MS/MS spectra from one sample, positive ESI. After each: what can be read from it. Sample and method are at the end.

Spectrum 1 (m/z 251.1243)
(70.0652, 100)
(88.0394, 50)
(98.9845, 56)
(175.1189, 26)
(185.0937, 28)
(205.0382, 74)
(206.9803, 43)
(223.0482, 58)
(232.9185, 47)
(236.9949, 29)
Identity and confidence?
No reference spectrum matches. No formula scored well. Low-mass fragments fit 88.0394 C3H6NO2+, 70.0652 C4H8N+. Commonly read as 70.0652 (proline immonium), though other structures fit.

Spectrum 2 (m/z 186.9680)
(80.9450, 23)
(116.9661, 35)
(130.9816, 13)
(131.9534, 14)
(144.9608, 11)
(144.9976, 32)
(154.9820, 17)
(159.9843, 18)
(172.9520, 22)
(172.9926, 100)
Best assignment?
Likely inorganic or metal-containing ion.

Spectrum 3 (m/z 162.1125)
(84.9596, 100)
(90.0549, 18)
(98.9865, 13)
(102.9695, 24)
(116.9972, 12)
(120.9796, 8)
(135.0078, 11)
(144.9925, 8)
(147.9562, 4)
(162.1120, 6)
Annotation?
Ion formula probably C7H16NO3+. This spectrum alone may not be enough to confirm it. Some main peaks are unassigned, so the spectrum may be mixed.

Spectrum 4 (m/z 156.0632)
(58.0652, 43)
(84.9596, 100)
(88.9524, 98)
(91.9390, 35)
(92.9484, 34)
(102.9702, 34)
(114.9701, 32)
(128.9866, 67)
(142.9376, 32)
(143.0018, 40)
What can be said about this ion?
Likely inorganic or metal-containing ion.

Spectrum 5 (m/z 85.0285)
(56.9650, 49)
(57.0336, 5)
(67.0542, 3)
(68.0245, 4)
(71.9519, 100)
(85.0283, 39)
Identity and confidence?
Composition C4H5O2+; not identified further. This ion alone may not settle the call.

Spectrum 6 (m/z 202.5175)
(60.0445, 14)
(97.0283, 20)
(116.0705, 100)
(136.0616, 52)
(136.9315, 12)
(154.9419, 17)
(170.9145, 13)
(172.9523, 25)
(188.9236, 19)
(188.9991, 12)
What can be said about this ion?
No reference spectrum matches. No formula scored well.

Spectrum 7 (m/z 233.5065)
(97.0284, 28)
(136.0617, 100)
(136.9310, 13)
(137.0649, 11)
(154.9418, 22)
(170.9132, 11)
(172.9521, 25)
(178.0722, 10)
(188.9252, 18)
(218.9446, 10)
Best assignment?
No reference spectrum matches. No formula scored well.

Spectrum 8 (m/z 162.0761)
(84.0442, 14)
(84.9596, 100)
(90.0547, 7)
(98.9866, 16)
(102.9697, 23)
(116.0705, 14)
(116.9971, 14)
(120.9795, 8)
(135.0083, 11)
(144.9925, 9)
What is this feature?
C6H12NO4+; most likely C6H11NO4 as [M+H]+. No structure assigned. Some main peaks are unassigned, so the spectrum may be mixed.

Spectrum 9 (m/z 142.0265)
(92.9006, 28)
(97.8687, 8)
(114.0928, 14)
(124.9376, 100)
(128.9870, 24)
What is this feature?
Ion formula probably C2H9NO4P+. Some main peaks are unassigned, so the spectrum may be mixed.

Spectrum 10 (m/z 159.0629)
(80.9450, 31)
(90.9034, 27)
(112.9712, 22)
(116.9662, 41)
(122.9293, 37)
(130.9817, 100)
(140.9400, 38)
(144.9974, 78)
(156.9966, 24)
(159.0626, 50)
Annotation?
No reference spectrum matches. No formula scored well.

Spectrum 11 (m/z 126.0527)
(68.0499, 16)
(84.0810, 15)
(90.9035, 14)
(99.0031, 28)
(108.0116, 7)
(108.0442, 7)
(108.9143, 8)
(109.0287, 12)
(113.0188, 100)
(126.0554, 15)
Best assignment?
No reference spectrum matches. No formula scored well.

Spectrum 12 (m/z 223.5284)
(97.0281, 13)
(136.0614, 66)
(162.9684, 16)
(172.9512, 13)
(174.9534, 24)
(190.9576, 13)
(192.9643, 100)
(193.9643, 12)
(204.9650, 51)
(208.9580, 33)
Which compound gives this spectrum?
Likely inorganic or metal-containing ion.

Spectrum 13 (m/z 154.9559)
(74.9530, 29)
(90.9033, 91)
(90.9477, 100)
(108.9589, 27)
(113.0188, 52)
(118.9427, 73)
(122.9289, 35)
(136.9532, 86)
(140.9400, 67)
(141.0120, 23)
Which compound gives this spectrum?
Likely inorganic or metal-containing ion.

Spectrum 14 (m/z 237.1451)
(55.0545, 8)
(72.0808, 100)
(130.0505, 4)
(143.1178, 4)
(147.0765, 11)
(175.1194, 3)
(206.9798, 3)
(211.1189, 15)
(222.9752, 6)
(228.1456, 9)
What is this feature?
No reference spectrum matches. No formula scored well. Low-mass fragments fit 147.0765 C5H11N2O3+, 72.0808 C4H10N+, 55.0545 C4H7+.

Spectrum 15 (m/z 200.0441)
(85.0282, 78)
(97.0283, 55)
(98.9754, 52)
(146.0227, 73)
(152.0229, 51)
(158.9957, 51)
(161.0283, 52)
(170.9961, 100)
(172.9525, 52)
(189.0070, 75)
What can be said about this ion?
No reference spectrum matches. No formula scored well. Low-mass fragments fit 97.0283 C5H5O2+.

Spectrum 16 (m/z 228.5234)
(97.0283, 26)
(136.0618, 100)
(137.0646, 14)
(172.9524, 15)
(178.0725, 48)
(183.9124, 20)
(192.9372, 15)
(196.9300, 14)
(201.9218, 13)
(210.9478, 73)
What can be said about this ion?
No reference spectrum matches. No formula scored well.

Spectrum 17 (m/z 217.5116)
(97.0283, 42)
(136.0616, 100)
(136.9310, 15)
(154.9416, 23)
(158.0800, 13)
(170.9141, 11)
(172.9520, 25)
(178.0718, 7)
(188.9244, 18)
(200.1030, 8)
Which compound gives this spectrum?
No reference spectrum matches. No formula scored well.

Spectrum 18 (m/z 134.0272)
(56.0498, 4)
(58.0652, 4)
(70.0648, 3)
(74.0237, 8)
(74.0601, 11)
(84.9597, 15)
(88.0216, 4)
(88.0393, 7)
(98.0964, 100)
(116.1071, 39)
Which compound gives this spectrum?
Ion formula probably C4H8NO2S+. This spectrum alone may not be enough to confirm it. Some main peaks are unassigned, so the spectrum may be mixed.

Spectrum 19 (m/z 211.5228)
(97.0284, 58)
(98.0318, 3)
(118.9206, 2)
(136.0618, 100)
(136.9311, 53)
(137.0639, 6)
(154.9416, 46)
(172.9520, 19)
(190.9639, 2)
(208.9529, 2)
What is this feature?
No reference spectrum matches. No formula scored well.

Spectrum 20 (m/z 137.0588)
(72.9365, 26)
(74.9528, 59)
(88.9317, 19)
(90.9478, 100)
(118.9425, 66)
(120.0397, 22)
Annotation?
Likely inorganic or metal-containing ion.

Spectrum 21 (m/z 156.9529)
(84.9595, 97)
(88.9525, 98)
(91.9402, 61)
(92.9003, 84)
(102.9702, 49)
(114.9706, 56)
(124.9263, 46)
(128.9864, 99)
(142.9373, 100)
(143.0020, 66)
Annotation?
Likely inorganic or metal-containing ion.

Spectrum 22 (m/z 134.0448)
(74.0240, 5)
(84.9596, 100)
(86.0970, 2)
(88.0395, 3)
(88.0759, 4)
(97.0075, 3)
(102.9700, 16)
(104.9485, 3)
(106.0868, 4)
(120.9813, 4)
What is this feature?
Composition C4H8NO4+; not identified further. Some main peaks are unassigned, so the spectrum may be mixed.

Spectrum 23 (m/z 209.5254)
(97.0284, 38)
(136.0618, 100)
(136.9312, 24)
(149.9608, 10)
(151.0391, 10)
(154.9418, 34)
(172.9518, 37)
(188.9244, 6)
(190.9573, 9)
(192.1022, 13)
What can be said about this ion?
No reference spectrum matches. No formula scored well.

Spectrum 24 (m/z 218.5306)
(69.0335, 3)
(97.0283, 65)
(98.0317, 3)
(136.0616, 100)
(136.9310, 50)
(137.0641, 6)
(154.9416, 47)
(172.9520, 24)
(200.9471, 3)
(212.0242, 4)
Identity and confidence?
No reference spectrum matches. No formula scored well.

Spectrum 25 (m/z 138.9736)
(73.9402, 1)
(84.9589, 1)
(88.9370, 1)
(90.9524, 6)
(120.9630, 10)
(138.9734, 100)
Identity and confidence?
Likely inorganic or metal-containing ion.

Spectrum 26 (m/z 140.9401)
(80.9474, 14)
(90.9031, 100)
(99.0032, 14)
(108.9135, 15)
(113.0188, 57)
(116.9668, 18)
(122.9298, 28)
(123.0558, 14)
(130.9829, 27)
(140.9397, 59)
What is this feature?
Likely iron adduct ion: FeCH6O2Cl+.

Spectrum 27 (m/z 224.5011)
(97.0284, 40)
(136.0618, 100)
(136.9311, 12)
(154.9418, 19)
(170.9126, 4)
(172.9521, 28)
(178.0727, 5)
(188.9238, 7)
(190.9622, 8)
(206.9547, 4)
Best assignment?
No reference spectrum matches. No formula scored well.

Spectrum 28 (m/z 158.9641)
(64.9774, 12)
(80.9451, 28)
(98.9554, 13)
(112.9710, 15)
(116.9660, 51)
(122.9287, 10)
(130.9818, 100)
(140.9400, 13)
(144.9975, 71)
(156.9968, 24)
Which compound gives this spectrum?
Likely inorganic or metal-containing ion.

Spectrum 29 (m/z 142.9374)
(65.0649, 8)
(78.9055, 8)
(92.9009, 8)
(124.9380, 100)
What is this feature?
Likely inorganic or metal-containing ion.

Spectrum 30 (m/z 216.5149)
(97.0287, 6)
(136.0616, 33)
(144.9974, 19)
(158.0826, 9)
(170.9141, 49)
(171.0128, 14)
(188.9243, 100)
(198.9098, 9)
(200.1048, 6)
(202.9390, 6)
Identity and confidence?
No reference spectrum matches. No formula scored well.
